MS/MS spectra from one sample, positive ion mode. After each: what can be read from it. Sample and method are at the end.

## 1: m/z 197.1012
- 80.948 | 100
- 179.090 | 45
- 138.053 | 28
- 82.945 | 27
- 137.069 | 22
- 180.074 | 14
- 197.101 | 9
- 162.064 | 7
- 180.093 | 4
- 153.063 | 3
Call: Ion C6H14N4NaO2+, likely [M+Na]+ of C6H14N4O2; structure open. Much of the strong signal is not assigned to this ion. Retention 0.2 min.

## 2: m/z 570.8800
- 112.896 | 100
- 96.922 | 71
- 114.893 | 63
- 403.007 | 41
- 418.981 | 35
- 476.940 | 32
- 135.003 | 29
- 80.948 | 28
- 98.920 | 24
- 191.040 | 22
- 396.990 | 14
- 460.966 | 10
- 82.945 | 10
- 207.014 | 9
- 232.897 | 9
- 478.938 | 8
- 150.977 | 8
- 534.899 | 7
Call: Reads as inorganic or metal-containing ion. Estimated probability 0.80. Retention 0.3 min.

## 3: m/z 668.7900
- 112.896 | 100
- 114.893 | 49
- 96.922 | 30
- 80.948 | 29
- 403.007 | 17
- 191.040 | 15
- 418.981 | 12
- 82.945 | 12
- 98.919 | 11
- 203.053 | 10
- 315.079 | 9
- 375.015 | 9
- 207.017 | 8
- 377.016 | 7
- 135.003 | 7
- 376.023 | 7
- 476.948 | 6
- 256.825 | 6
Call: Reads as inorganic or metal-containing ion. Estimated probability 0.80. Retention 0.3 min.

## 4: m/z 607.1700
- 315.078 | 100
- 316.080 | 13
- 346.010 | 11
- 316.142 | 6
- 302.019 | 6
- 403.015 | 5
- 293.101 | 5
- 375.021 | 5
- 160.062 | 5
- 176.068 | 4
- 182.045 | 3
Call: Tentatively EDTA, O=C(O)CN(CCN(CC(=O)O)CC(=O)O)CC(=O)O or a related isomer (C10H16N2O8, [2M+Na]+). Another ion of the same compound would help confirm this. Estimated probability 0.62. Retention 0.4 min.
Peak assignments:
375.021 C13H11O13+

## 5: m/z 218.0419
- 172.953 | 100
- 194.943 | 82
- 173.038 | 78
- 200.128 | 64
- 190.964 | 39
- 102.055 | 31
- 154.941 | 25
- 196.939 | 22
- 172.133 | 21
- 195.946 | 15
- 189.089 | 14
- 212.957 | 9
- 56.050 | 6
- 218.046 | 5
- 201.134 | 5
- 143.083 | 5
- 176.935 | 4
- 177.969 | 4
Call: The ion is C9H9NNaO4+. Another ion of the same compound would help confirm this. Much of the strong signal is not assigned to this ion. Retention 0.6 min.

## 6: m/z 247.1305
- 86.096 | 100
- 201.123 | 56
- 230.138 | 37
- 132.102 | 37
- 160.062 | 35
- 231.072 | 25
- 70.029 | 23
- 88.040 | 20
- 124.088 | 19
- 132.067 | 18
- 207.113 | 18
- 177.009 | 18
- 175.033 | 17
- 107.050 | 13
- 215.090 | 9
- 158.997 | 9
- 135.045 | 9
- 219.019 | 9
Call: Ion C10H19N2O5+, likely [M+H]+ of C10H18N2O5; structure open. Estimated probability 0.78. Retention 0.6 min.
Candidates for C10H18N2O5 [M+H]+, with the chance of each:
6% beta-Aspartylleucine, CC(C)CC(NC(=O)CC(N)C(=O)O)C(=O)O
4% aspartylleucine, CC(C)CC(NC(=O)C(N)CC(=O)O)C(=O)O
90% none of these
Peak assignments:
70.029 C3H4NO+
86.096 C5H12N+
88.040 C3H6NO2+
107.050 C7H7O+
132.102 C6H14NO2+
135.045 C8H7O2+
160.062 C9H8N2O+•
201.123 C9H17N2O3+ (CH2O2 lost)

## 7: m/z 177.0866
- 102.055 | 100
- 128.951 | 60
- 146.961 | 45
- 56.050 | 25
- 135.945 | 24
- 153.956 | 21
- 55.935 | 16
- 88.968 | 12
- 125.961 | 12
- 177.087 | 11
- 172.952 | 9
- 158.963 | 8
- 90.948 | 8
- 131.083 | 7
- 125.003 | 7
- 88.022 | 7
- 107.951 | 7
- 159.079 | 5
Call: [M+H]+ of C6H12N2O4; best candidate, uncertain: Ethylenediaminediacetic acid, O=C(O)CNCCNCC(=O)O. Much of the strong signal is not assigned to this ion. Retention 0.8 min.

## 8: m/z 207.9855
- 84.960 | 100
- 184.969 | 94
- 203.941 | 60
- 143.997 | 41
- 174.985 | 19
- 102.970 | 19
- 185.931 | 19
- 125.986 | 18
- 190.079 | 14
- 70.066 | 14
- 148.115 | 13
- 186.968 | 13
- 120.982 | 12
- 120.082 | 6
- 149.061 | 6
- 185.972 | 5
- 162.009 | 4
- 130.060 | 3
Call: Reads as inorganic or metal-containing ion. Estimated probability 0.80. Retention 0.9 min.

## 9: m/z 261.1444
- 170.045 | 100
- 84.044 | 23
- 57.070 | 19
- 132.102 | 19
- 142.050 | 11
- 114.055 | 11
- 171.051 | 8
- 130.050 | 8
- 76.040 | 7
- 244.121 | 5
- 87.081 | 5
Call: The ion is C11H21N2O5+. Much of the strong signal is not assigned to this ion. Retention 1.9 min.

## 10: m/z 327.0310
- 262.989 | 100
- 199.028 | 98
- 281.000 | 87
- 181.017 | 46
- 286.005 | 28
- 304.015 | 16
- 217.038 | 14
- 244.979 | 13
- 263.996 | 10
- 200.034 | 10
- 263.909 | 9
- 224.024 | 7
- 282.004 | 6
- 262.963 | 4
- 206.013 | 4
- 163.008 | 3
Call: No confident formula. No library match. Retention 1.9 min.

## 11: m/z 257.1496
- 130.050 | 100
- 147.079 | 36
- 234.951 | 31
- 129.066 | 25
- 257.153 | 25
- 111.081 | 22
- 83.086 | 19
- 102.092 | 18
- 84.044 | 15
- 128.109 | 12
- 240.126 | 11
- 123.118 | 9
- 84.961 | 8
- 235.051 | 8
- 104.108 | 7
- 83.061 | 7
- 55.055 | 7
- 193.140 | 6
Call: Ion C12H21N2O4+, likely [M+H]+ of C12H20N2O4; structure open. Estimated probability 0.71. Retention 2.1 min.
Candidates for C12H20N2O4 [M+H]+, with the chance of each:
17% N(2)-[(2E)-3-methylhex-2-enoyl]-glutamine, CCCC(C)=CC(=O)NC(CCC(N)=O)C(=O)O
6% 5-amino-2-(hept-2-enoylamino)-5-oxopentanoic acid, CCCCC=CC(=O)NC(CCC(N)=O)C(=O)O (in silico)
77% none of these
Peak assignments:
55.055 C4H7+
83.061 C4H7N2+
83.086 C6H11+
84.044 C4H6NO+
102.092 C5H12NO+
104.108 C5H14NO+
111.081 C7H11O+
129.066 C5H9N2O2+
130.050 C5H8NO3+

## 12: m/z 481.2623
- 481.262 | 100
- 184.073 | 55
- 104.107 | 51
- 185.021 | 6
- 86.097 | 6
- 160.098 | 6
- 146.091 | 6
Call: Small ions: 146.091 C5H12N3O2+, 104.107 C5H14NO+, 86.097 C5H12N+. Commonly read as 104.107 (choline), though other structures fit. No confident formula. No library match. Retention 2.2 min.

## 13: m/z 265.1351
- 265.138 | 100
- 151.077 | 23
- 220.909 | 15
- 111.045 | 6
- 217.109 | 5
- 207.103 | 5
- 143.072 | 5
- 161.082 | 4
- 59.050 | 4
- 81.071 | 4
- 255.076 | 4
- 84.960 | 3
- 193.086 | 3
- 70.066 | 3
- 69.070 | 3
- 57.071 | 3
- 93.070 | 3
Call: Small ions: 93.070 C7H9+, 81.071 C6H9+, 70.066 C4H8N+, 69.070 C5H9+, 59.050 C3H7O+, 57.071 C4H9+. No confident formula. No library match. Retention 2.5 min.

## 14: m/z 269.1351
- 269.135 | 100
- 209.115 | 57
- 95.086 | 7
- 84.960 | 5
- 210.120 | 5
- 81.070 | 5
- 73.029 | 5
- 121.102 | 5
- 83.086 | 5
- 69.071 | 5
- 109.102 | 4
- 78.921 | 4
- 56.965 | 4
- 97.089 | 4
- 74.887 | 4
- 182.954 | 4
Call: Tentative composition C12H22NaO5+. Estimated probability 0.56. Retention 2.7 min.
Peak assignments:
69.071 C5H9+
73.029 C3H5O2+
81.070 C6H9+
83.086 C6H11+
95.086 C7H11+
109.102 C8H13+
209.115 C10H18NaO3+ (C2H4O2 lost)
269.135 C12H22NaO5+ (precursor)

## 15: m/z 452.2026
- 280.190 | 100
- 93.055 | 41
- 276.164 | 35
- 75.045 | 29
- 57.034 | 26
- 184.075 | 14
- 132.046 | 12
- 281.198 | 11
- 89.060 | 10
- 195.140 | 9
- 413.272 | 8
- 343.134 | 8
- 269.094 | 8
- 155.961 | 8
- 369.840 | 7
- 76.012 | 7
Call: Ion C21H30N3O8+, likely [M+NH4]+ of C21H26N2O8; structure open. A better scan would help confirm this. Estimated probability 0.88. Retention 2.9 min.
Candidates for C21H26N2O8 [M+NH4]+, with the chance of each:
17% O=C(Nc1ccc(Cc2ccc(NC(=O)OCC(O)CO)cc2)cc1)OCC(O)CO (in silico)
5% O=C(Nc1ccc(Cc2ccc(NC(=O)OC(CO)CO)cc2)cc1)OC(CO)CO
78% none of these
Peak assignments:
57.034 C3H5O+
75.045 C3H7O2+
89.060 C4H9O2+
93.055 C3H9O3+
184.075 C12H10NO+
276.164 C19H20N2+•
280.190 C16H26NO3+
281.198 C16H27NO3+•

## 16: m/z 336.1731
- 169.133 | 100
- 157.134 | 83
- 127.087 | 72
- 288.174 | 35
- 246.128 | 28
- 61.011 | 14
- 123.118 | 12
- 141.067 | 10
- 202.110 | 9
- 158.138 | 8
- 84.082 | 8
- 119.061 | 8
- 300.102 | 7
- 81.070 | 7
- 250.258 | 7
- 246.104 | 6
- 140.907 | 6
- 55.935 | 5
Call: Formula candidates: C17H26N3O2S+ (74% of fragment height). Top candidate: [M+H]+ of C17H25N3O2S. Under C17H26N3O2S+: main product ions: 246.128 C10H20N3O2S+, 246.104 C13H16N3S+, 169.133 C9H17N2O+, 157.134 C8H17N2O+, 127.087 C6H11N2O+, 119.061 C7H7N2+, 84.082 C5H10N+, 81.070 C6H9+, 61.011 C2H5S+. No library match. Retention 3.1 min.

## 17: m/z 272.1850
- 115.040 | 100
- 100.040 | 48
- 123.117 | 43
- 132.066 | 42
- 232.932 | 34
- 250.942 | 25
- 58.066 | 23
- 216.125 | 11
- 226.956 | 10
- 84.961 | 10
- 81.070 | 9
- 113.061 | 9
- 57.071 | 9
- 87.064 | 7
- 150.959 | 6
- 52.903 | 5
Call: Tentative composition C14H26NO4+. A better scan would help confirm this. Retention 3.2 min.

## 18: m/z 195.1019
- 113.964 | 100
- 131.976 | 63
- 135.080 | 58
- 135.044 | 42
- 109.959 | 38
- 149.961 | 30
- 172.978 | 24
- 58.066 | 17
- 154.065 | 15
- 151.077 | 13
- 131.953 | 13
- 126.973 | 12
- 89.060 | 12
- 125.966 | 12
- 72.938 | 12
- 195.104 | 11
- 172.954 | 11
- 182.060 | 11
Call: Ion C11H15O3+, likely [M+H]+ of C11H14O3; structure open. Much of the strong signal is not assigned to this ion. Retention 3.4 min.

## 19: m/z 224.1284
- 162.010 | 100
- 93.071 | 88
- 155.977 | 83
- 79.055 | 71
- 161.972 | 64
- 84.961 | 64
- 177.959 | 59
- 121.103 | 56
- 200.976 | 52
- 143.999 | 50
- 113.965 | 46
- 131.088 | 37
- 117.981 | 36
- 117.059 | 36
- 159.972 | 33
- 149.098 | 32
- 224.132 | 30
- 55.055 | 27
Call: Tentative composition C12H18NO3+. Much of the strong signal is not assigned to this ion. Retention 3.5 min.

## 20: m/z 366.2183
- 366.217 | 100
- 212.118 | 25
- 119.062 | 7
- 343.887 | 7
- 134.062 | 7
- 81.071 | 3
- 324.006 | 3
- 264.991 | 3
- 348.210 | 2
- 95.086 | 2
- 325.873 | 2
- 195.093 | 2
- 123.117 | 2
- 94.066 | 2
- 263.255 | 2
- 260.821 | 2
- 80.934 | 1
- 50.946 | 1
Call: Ion C22H28N3O2+, likely [M+H]+ of C22H27N3O2; structure open. Estimated probability 0.75. Retention 3.6 min.
Candidates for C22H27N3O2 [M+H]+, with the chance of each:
18% CC(=O)CCCCCCC(=O)NC(=Nc1ccccc1)Nc1ccccc1 (in silico)
82% none of these
Peak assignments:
81.071 C6H9+
94.066 C6H8N+
95.086 C7H11+
123.117 C9H15+
212.118 C13H14N3+
366.217 C22H28N3O2+ (precursor)

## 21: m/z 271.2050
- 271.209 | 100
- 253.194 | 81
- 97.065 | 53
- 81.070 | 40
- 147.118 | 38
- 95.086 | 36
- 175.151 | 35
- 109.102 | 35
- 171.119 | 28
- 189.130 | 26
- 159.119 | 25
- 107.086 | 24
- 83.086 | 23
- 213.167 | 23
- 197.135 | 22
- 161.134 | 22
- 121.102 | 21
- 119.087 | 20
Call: Precursor loses H2O to 253.194. Formula candidates: C19H27O+ (42% of fragment height). Under C19H27O+: peaks explained: 253.194 C19H25+, 147.118 C11H15+, 107.086 C8H11+, 97.065 C6H9O+, 95.086 C7H11+, 83.086 C6H11+, 81.070 C6H9+. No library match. Retention 3.7 min.

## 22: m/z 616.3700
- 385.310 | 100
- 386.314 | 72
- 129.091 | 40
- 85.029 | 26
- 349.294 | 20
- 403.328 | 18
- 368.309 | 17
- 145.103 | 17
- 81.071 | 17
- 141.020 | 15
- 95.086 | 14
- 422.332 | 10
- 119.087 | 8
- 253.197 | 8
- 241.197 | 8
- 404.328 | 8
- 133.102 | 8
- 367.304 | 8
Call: Small ions: 95.086 C7H11+, 85.029 C4H5O2+, 81.071 C6H9+. No confident formula. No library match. Retention 3.8 min.

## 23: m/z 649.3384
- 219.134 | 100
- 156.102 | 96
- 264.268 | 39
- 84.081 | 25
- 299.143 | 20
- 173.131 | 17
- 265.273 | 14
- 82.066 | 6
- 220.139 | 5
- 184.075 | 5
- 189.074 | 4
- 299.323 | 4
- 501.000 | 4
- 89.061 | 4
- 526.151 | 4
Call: Tentative composition C32H51NNaO11+. What was isolated is the M+1 isotope of that ion. Estimated probability 0.58. Retention 3.8 min.

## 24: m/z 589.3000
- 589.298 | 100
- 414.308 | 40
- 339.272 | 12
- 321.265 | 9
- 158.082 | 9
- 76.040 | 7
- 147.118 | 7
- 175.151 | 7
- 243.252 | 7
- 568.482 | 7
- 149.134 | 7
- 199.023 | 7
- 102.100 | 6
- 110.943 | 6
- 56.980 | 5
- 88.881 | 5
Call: Tentative composition C30H46NaO10+. A better scan would help confirm this. Retention 3.8 min.

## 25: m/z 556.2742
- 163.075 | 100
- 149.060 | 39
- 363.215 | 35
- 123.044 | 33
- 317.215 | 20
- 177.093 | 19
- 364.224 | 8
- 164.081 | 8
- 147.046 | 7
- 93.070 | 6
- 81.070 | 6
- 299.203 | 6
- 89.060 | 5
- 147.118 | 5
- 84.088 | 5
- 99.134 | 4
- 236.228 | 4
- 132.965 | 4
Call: Ion C27H42NO11+, likely [M+NH4]+ of C27H38O11; structure open. Estimated probability 0.89. Retention 3.9 min.
Peak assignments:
81.070 C6H9+
89.060 C4H9O2+
93.070 C7H9+
123.044 C7H7O2+
149.060 C9H9O2+
163.075 C10H11O2+
363.215 C21H31O5+

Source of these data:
Organism: Homo sapiens
MS platform: Q Exactive
Preparation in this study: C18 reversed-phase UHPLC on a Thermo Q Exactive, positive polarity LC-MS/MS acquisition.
Material: blood plasma
Method: C18 RP-UHPLC, positive mode, Q Exactive
Data set: ONR HumanStudy
MassIVE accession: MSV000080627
